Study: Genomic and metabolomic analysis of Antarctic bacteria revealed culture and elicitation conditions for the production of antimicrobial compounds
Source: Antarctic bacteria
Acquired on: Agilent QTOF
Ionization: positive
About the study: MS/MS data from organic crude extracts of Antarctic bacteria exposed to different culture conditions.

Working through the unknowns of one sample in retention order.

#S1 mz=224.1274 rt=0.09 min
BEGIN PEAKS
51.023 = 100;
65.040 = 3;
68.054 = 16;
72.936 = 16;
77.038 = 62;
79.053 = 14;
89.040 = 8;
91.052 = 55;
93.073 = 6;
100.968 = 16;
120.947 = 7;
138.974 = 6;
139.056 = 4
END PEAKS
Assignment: The ion is C12H18NO3+. A better scan would help confirm this. Estimated probability 0.98.
Fragment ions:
- 91.052 C7H7+
- 79.053 C6H7+
- 77.038 C6H5+
- 51.023 C4H3+

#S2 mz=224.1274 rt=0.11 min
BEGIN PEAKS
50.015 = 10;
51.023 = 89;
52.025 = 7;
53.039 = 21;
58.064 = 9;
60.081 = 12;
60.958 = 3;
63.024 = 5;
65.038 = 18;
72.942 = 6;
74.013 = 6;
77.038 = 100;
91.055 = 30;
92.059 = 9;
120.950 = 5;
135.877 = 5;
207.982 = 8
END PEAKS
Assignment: The ion is C12H18NO3+. A better scan would help confirm this. Estimated probability 0.98.
Fragment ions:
- 91.055 C7H7+
- 77.038 C6H5+
- 65.038 C5H5+
- 60.081 C3H10N+
- 58.064 C3H8N+
- 53.039 C4H5+
- 51.023 C4H3+

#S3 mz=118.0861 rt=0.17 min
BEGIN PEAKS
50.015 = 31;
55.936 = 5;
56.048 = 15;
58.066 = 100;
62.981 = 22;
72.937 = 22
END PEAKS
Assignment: Best ion formula, uncertain: C5H12NO2+. Estimated probability 0.60.
Fragment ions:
- 58.066 C3H8N+ (C2H4O2 lost)
- 56.048 C3H6N+ (C2H6O2 lost)

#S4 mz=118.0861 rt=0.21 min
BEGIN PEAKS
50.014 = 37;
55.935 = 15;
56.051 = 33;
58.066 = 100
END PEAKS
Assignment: Best ion formula, uncertain: C5H12NO2+. Estimated probability 0.60.
Fragment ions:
- 58.066 C3H8N+ (C2H4O2 lost)
- 56.051 C3H6N+ (C2H6O2 lost)

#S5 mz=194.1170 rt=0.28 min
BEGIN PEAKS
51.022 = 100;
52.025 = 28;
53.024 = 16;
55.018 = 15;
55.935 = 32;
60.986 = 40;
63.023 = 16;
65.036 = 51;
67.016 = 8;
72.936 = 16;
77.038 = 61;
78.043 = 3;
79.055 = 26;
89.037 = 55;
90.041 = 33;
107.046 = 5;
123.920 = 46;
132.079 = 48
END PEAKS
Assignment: Ion C11H16NO2+, likely [M+H]+ of C11H15NO2; structure open. Estimated probability 0.89.
Candidates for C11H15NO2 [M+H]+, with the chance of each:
- 3,4-Methylenedioxy-N-methylamphetamine (MDMA), CNC(C)Cc1ccc2c(c1)OCO2, p=0.11
- 1,3-Benzodioxolylbutanamine, CCC(N)Cc1ccc2c(c1)OCO2, p=0.04
- 1-(3H-1,2-benzodioxol-3-yl)butan-1-amine, CCCC(N)C1OOc2ccccc21, p=0.03
- other, p=0.82
Fragment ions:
- 132.079 C9H10N+ (C2H6O2 lost)
- 89.037 C7H5+
- 79.055 C6H7+
- 77.038 C6H5+
- 67.016 C4H3O+
- 63.023 C5H3+
- 55.018 C3H3O+
- 51.022 C4H3+

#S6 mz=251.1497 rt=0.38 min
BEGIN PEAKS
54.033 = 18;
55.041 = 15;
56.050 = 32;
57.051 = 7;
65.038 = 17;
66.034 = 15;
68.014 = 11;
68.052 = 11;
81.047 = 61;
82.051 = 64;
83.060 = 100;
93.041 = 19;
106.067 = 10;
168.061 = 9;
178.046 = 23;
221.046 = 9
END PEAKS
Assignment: Small ions: 68.014 C3H2NO+, 66.034 C4H4N+, 56.050 C3H6N+, 54.033 C3H4N+.

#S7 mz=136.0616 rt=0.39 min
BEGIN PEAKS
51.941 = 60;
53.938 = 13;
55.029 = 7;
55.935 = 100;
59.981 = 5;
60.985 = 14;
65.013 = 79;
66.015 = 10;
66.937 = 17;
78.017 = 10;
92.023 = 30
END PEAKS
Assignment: Best ion formula, uncertain: C5H6N5+. Much of the strong signal is not assigned to this ion.

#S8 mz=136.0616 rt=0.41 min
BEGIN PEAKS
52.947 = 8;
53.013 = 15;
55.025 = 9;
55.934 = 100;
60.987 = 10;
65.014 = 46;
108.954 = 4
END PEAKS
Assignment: The ion is C5H6N5+. A better scan would help confirm this. Much of the strong signal is not assigned to this ion.

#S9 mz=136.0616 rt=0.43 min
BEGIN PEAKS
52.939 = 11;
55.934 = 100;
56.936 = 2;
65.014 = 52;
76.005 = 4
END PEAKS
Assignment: Best ion formula, uncertain: C5H6N5+. Much of the strong signal is not assigned to this ion.

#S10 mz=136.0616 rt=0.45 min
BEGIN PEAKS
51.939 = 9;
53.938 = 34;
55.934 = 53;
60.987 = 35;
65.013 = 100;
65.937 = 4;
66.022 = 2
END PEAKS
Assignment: Best ion formula, uncertain: C5H6N5+. Much of the strong signal is not assigned to this ion.

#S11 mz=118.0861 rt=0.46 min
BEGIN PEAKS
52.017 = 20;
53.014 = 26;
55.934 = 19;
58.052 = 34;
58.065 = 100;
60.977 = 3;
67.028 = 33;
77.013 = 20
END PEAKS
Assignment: The ion is C5H12NO2+. Much of the strong signal is not assigned to this ion.

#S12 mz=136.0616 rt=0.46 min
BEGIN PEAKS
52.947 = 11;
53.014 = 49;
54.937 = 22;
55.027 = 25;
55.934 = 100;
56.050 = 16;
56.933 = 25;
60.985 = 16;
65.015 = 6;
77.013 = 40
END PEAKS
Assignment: Best ion formula, uncertain: C5H6N5+. Much of the strong signal is not assigned to this ion.

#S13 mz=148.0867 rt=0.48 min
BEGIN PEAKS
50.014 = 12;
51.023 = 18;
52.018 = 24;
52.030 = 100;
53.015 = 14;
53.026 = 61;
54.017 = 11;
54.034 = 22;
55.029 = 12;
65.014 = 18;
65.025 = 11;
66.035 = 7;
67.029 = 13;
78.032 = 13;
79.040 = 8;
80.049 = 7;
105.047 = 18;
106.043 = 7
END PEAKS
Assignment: Ion C8H10N3+, likely [M+H]+ of C8H9N3; structure open. Estimated probability 0.83.
Fragment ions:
- 80.049 C5H6N+ (C3H4N2 lost)
- 78.032 C5H4N+ (C3H6N2 lost)
- 67.029 C3H3N2+ (C5H7N lost)
- 66.035 C4H4N+ (C4H6N2 lost)
- 65.014 C3HN2+ (C5H9N lost)
- 54.034 C3H4N+ (C5H6N2 lost)
- 52.018 C3H2N+ (C5H8N2 lost)
- 51.023 C4H3+ (C4H7N3 lost)

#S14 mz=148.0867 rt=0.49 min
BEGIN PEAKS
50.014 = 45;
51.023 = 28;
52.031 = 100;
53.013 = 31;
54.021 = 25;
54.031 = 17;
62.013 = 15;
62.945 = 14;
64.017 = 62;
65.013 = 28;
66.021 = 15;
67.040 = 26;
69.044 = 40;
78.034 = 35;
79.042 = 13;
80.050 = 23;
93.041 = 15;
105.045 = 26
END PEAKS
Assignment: Ion C8H10N3+, likely [M+H]+ of C8H9N3; structure open. Estimated probability 0.89.
Fragment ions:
- 105.045 C6H5N2+ (C2H5N lost)
- 80.050 C5H6N+ (C3H4N2 lost)
- 78.034 C5H4N+ (C3H6N2 lost)
- 69.044 C3H5N2+ (C5H5N lost)
- 65.013 C3HN2+ (C5H9N lost)
- 64.017 C4H2N+ (C4H8N2 lost)
- 53.013 C2HN2+ (C6H9N lost)
- 51.023 C4H3+ (C4H7N3 lost)

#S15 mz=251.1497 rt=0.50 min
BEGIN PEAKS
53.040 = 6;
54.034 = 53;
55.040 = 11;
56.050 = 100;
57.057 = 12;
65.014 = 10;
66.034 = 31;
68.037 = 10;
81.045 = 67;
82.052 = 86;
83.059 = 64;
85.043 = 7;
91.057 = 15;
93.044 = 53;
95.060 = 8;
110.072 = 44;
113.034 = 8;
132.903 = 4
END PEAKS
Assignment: Best ion formula, uncertain: C12H19N4O2+. Class: Carboxylic acids and derivatives. Estimated probability 0.51.
Fragment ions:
- 113.034 C4H5N2O2+
- 110.072 C5H8N3+
- 95.060 C5H7N2+
- 93.044 C5H5N2+
- 83.059 C4H7N2+
- 81.045 C4H5N2+
- 66.034 C4H4N+
- 65.014 C3HN2+
- 56.050 C3H6N+
- 54.034 C3H4N+
- 53.040 C4H5+

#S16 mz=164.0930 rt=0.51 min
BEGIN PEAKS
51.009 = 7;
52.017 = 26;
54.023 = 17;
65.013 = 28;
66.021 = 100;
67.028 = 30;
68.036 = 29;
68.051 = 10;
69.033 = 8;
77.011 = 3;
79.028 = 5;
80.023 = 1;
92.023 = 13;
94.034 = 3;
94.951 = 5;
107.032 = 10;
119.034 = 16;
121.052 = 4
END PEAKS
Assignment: Likely 6-dimethylaminopurine, CN(C)c1ncnc2nc[nH]c12 (C7H9N5, [M+H]+). Estimated probability 0.83.
Candidates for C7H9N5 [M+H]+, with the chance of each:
- 6-dimethylaminopurine, CN(C)c1ncnc2nc[nH]c12, p=0.83
- other, p=0.17
Fragment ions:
- 119.034 C5H3N4+ (C2H7N lost)
- 92.023 C4H2N3+ (C3H8N2 lost)
- 79.028 C4H3N2+ (C3H7N3 lost)
- 67.028 C3H3N2+ (C4H7N3 lost)
- 65.013 C3HN2+ (C4H9N3 lost)
- 52.017 C3H2N+

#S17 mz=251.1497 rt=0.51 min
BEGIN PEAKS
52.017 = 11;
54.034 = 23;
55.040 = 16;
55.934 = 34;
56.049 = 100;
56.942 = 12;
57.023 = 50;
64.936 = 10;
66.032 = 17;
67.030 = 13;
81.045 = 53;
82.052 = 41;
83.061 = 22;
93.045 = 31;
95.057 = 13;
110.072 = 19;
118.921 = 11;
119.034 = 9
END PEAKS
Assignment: Small ions: 83.061 C4H7N2+, 81.045 C4H5N2+, 67.030 C3H3N2+, 56.049 C3H6N+, 54.034 C3H4N+, 52.017 C3H2N+.

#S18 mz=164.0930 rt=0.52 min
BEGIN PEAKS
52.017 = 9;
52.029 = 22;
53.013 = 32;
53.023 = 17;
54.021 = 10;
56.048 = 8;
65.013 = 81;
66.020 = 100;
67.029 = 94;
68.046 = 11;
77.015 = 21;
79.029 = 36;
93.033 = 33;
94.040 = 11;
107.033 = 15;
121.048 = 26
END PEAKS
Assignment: Likely 6-dimethylaminopurine, CN(C)c1ncnc2nc[nH]c12 (C7H9N5, [M+H]+). Estimated probability 0.86.
Candidates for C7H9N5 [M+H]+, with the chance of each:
- 6-dimethylaminopurine, CN(C)c1ncnc2nc[nH]c12, p=0.86
- other, p=0.14
Fragment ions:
- 94.040 C4H4N3+ (C3H6N2 lost)
- 79.029 C4H3N2+ (C3H7N3 lost)
- 67.029 C3H3N2+ (C4H7N3 lost)
- 65.013 C3HN2+ (C4H9N3 lost)
- 56.048 C3H6N+
- 53.013 C2HN2+
- 52.017 C3H2N+

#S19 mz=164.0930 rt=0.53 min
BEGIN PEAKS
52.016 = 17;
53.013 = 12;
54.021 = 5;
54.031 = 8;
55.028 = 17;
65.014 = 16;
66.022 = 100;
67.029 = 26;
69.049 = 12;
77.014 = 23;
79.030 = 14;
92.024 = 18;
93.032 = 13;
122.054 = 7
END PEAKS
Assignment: Likely 6-dimethylaminopurine, CN(C)c1ncnc2nc[nH]c12 (C7H9N5, [M+H]+). Estimated probability 0.86.
Candidates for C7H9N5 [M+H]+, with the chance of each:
- 6-dimethylaminopurine, CN(C)c1ncnc2nc[nH]c12, p=0.86
- other, p=0.14
Fragment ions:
- 92.024 C4H2N3+ (C3H8N2 lost)
- 79.030 C4H3N2+ (C3H7N3 lost)
- 77.014 C4HN2+ (C3H9N3 lost)
- 67.029 C3H3N2+ (C4H7N3 lost)
- 65.014 C3HN2+ (C4H9N3 lost)
- 55.028 C2H3N2+
- 53.013 C2HN2+
- 52.016 C3H2N+

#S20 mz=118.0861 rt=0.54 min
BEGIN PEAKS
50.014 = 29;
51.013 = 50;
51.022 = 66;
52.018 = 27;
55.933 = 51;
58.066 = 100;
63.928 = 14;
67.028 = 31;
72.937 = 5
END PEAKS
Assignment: Best ion formula, uncertain: C5H12NO2+. Estimated probability 0.57.
Fragment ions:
- 58.066 C3H8N+ (C2H4O2 lost)
- 52.018 C3H2N+ (C2H10O2 lost)
- 51.022 C4H3+ (CH9NO2 lost)

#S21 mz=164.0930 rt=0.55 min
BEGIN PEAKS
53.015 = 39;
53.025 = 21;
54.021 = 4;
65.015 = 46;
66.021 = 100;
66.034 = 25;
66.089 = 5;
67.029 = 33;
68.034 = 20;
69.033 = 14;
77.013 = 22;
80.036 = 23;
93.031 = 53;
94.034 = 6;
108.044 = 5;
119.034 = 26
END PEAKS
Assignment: Likely 6-dimethylaminopurine, CN(C)c1ncnc2nc[nH]c12 (C7H9N5, [M+H]+). Estimated probability 0.84.
Candidates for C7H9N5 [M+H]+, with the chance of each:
- 6-dimethylaminopurine, CN(C)c1ncnc2nc[nH]c12, p=0.84
- other, p=0.16
Fragment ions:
- 119.034 C5H3N4+ (C2H7N lost)
- 77.013 C4HN2+ (C3H9N3 lost)
- 67.029 C3H3N2+ (C4H7N3 lost)
- 66.034 C4H4N+ (C3H6N4 lost)
- 53.015 C2HN2+

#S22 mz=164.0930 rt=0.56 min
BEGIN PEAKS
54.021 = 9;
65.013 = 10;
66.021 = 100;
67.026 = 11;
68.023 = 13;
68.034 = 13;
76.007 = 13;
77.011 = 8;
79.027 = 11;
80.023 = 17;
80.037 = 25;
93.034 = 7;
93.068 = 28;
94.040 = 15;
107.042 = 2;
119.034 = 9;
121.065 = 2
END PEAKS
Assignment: Likely 6-dimethylaminopurine, CN(C)c1ncnc2nc[nH]c12 (C7H9N5, [M+H]+). Estimated probability 0.76.
Candidates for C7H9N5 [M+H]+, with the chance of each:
- 6-dimethylaminopurine, CN(C)c1ncnc2nc[nH]c12, p=0.76
- N,N-dimethylpurin-4-amine, CN(C)C12N=CN=CC1=NC=N2, p=0.03
- other, p=0.21
Fragment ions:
- 119.034 C5H3N4+ (C2H7N lost)
- 94.040 C4H4N3+ (C3H6N2 lost)
- 80.023 C3H2N3+ (C4H8N2 lost)
- 65.013 C3HN2+ (C4H9N3 lost)

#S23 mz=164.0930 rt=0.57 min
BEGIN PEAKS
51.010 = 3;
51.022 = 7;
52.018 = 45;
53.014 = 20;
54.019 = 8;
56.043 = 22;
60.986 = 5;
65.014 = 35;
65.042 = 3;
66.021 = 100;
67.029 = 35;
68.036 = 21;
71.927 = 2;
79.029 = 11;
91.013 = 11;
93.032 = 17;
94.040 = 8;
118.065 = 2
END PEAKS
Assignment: Likely 6-dimethylaminopurine, CN(C)c1ncnc2nc[nH]c12 (C7H9N5, [M+H]+). Estimated probability 0.85.
Candidates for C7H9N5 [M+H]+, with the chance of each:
- 6-dimethylaminopurine, CN(C)c1ncnc2nc[nH]c12, p=0.85
- other, p=0.15
Fragment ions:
- 94.040 C4H4N3+ (C3H6N2 lost)
- 79.029 C4H3N2+ (C3H7N3 lost)
- 67.029 C3H3N2+ (C4H7N3 lost)
- 65.014 C3HN2+ (C4H9N3 lost)
- 53.014 C2HN2+
- 52.018 C3H2N+
- 51.022 C4H3+

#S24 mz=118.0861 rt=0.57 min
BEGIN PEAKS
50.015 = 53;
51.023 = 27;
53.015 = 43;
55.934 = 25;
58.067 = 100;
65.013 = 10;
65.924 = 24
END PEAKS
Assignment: The ion is C5H12NO2+. A better scan would help confirm this.

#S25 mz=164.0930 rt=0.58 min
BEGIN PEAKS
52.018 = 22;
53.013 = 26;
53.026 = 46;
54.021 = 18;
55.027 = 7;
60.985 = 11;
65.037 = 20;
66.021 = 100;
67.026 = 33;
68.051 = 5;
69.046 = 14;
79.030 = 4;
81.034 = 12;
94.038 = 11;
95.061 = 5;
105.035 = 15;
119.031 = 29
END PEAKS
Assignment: Likely 6-dimethylaminopurine, CN(C)c1ncnc2nc[nH]c12 (C7H9N5, [M+H]+). Estimated probability 0.74.
Candidates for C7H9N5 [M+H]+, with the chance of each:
- 6-dimethylaminopurine, CN(C)c1ncnc2nc[nH]c12, p=0.74
- N,N-dimethylpurin-4-amine, CN(C)C12N=CN=CC1=NC=N2, p=0.05
- other, p=0.21
Fragment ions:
- 95.061 C5H7N2+ (C2H3N3 lost)
- 53.013 C2HN2+
- 52.018 C3H2N+
